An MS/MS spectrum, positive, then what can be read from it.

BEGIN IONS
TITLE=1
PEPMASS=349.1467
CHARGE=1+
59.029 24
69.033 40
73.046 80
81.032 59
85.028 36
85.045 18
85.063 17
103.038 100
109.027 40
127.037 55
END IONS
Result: Tentative composition C15H25O9+. Estimated probability 0.78. Observed at 11.3 min.
Chance of each structure: (3,4-diacetyloxy-5-ethoxy-6-methoxyoxan-2-yl)methyl acetate, CCOC1C(OC)OC(COC(C)=O)C(OC(C)=O)C1OC(C)=O as [M+H]+ (0.06) | CCCOC1OC(COC(C)=O)C(OC(C)=O)C(OC(C)=O)C1O as [M+H]+ (0.05) | CC(C)OC1OC(COC(=O)CC(C)(O)CC(=O)O)C(O)C(O)C1O as [M+H-H2O]+ (0.05) | other (0.84)
Peaks: 127.037 = C6H7O3+ | 109.027 = C6H5O2+ | 103.038 = C4H7O3+ | 85.063 = C5H9O+ | 85.028 = C4H5O2+ | 69.033 = C4H5O+

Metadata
Species: Brachypodium distachyon
Instrument: 6520 Quadrupole Time-of-Flight LC/MS
Preparation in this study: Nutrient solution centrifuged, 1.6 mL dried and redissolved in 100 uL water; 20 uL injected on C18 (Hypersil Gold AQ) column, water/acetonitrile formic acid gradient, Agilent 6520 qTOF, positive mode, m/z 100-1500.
Material: plant growth solution
Strain: Bd21 and SBW25
Study: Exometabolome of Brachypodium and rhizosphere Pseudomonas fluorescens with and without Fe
